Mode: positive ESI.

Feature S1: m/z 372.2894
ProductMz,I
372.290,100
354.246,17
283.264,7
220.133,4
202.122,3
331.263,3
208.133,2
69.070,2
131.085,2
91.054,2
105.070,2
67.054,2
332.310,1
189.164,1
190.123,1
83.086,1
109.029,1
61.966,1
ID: Tentative composition C24H38NO2+. A better scan would help confirm this. Retention time: 421 s.

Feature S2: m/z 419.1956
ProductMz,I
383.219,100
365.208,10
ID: C22H33ClNaO4+; most likely C22H33ClO4 as [M+Na]+. No structure assigned. A better scan would help confirm this. Retention time: 348 s.
Peak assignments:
- m/z 383.219 C22H32NaO4+ loss of HCl

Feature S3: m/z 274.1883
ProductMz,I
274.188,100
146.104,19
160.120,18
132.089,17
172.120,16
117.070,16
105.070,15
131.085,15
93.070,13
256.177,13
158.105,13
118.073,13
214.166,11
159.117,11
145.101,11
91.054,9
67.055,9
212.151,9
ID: The ion is C18H25O2+. The selected precursor is its M+1 isotope peak. Retention time: 282 s.

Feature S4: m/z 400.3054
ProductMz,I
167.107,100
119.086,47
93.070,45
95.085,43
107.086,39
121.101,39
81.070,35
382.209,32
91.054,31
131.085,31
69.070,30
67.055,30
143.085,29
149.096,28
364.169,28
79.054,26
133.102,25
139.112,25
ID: C22H42NO5+; most likely C22H38O5 as [M+NH4]+. No structure assigned. Class: Fatty Acyls. Retention time: 318 s.
Peak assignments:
- m/z 67.055 C5H7+
- m/z 69.070 C5H9+
- m/z 79.054 C6H7+
- m/z 81.070 C6H9+
- m/z 91.054 C7H7+
- m/z 93.070 C7H9+
- m/z 95.085 C7H11+
- m/z 107.086 C8H11+
- m/z 119.086 C9H11+
- m/z 121.101 C9H13+
- m/z 131.085 C10H11+
- m/z 133.102 C10H13+
- m/z 139.112 C9H15O+
- m/z 143.085 C11H11+
- m/z 149.096 C10H13O+
- m/z 167.107 C10H15O2+

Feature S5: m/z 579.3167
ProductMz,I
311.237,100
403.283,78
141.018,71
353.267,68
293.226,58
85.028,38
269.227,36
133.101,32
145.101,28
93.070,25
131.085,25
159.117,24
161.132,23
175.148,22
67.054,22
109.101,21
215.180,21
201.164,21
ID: Tentative composition C31H47O10+. Retention time: 388 s.
Peak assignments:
- m/z 67.054 C5H7+
- m/z 85.028 C4H5O2+
- m/z 93.070 C7H9+
- m/z 109.101 C8H13+
- m/z 131.085 C10H11+
- m/z 133.101 C10H13+
- m/z 141.018 C6H5O4+
- m/z 145.101 C11H13+
- m/z 159.117 C12H15+
- m/z 161.132 C12H17+
- m/z 175.148 C13H19+
- m/z 201.164 C15H21+
- m/z 215.180 C16H23+
- m/z 269.227 C20H29+
- m/z 293.226 C22H29+
- m/z 311.237 C22H31O+
- m/z 403.283 C25H39O4+ loss of C6H8O6

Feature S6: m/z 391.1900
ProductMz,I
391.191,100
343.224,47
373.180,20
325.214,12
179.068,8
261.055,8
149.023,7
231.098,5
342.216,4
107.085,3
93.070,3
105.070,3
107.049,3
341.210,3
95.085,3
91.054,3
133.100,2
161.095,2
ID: Mass differences fit H2O to 373.180. Fragments with one fitting formula: 107.085 C8H11+, 107.049 C7H7O+, 105.070 C8H9+, 95.085 C7H11+, 93.070 C7H9+, 91.054 C7H7+. Retention time: 312 s.

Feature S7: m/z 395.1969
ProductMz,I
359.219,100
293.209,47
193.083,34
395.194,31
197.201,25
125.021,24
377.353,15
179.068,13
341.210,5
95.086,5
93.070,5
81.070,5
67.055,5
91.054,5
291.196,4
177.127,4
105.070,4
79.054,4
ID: Fragments with one fitting formula: 95.086 C7H11+, 93.070 C7H9+. Retention time: 358 s.

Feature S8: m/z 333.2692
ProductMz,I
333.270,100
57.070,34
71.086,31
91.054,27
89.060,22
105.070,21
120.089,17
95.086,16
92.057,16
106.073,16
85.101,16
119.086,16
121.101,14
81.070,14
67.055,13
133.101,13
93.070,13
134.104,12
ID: Fragments with one fitting formula: 133.101 C10H13+, 121.101 C9H13+, 119.086 C9H11+, 105.070 C8H9+, 95.086 C7H11+, 93.070 C7H9+, 91.054 C7H7+, 89.060 C4H9O2+, 85.101 C6H13+, 81.070 C6H9+, 71.086 C5H11+, 67.055 C5H7+, 57.070 C4H9+. Often a marker: 91.054 (benzyl or tropylium), 89.060 (polyethylene glycol unit); isomers are possible. Retention time: 425 s.

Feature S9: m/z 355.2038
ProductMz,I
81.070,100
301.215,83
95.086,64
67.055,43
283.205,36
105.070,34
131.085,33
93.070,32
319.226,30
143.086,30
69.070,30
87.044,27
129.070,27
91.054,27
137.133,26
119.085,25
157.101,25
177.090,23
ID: Mass differences fit HCl to 319.226. Fragments with one fitting formula: 157.101 C12H13+, 143.086 C11H11+, 137.133 C10H17+, 131.085 C10H11+, 129.070 C10H9+, 119.085 C9H11+, 105.070 C8H9+, 95.086 C7H11+, 93.070 C7H9+, 91.054 C7H7+, 87.044 C4H7O2+, 81.070 C6H9+, 69.070 C5H9+, 67.055 C5H7+. Often a marker: 91.054 (benzyl or tropylium); isomers are possible. Retention time: 371 s.

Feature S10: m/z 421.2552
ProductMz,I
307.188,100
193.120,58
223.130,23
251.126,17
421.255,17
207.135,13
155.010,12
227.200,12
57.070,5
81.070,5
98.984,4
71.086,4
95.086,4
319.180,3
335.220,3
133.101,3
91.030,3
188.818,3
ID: Tentative composition C22H38NaO6+. Another ion of the same compound would help confirm this. Retention time: 407 s.
Peak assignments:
- m/z 57.070 C4H9+
- m/z 81.070 C6H9+
- m/z 193.120 C10H18NaO2+
- m/z 207.135 C11H20NaO2+
- m/z 223.130 C11H20NaO3+ loss of C11H18O3
- m/z 227.200 C14H27O2+ loss of C8H11NaO4
- m/z 307.188 C16H28NaO4+ loss of C6H10O2
- m/z 421.255 precursor

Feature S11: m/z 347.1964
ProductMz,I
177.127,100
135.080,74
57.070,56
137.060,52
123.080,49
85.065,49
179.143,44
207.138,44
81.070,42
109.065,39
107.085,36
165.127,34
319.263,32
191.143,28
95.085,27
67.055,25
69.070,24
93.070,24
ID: Fragments with one fitting formula: 165.127 C11H17O+, 137.060 C8H9O2+, 135.080 C9H11O+, 123.080 C8H11O+, 109.065 C7H9O+, 107.085 C8H11+, 95.085 C7H11+, 93.070 C7H9+, 85.065 C5H9O+, 81.070 C6H9+, 69.070 C5H9+, 67.055 C5H7+, 57.070 C4H9+. Retention time: 450 s.

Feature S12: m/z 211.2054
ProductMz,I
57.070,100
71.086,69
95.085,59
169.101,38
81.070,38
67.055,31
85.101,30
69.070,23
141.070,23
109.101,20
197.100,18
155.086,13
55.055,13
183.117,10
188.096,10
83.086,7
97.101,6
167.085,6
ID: [M+H-H2O]+ of C14H28O2; a weak lead is Myristic acid, CCCCCCCCCCCCCC(=O)O or something close to it. Class: Fatty Acyls. Retention time: 363 s.
Peak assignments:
- m/z 55.055 C4H7+ loss of C10H20O
- m/z 57.070 C4H9+ loss of C10H18O
- m/z 67.055 C5H7+ loss of C9H20O
- m/z 69.070 C5H9+ loss of C9H18O
- m/z 71.086 C5H11+ loss of C9H16O
- m/z 81.070 C6H9+ loss of C8H18O
- m/z 83.086 C6H11+ loss of C8H16O
- m/z 85.101 C6H13+ loss of C8H14O
- m/z 95.085 C7H11+ loss of C7H16O
- m/z 97.101 C7H13+ loss of C7H14O
- m/z 109.101 C8H13+ loss of C6H14O
Candidates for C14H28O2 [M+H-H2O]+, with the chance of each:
- Myristic acid, CCCCCCCCCCCCCC(=O)O (0.35)
- 2-hydroxytetradecan-5-one, CCCCCCCCCC(=O)CCC(C)O (0.08)
- 1-hydroxytetradecan-4-one, CCCCCCCCCCC(=O)CCCO (0.05)
- other (0.52)

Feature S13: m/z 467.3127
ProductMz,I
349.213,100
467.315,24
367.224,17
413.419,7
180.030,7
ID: Tentative composition C28H44NaO4+. Retention time: 496 s.
Peak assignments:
- m/z 349.213 C22H30NaO2+ loss of C6H14O2
- m/z 367.224 C22H32NaO3+ loss of C6H12O
- m/z 467.315 precursor

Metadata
Source given for the study: environmental samples
Instrument: Q Exactive
Preparation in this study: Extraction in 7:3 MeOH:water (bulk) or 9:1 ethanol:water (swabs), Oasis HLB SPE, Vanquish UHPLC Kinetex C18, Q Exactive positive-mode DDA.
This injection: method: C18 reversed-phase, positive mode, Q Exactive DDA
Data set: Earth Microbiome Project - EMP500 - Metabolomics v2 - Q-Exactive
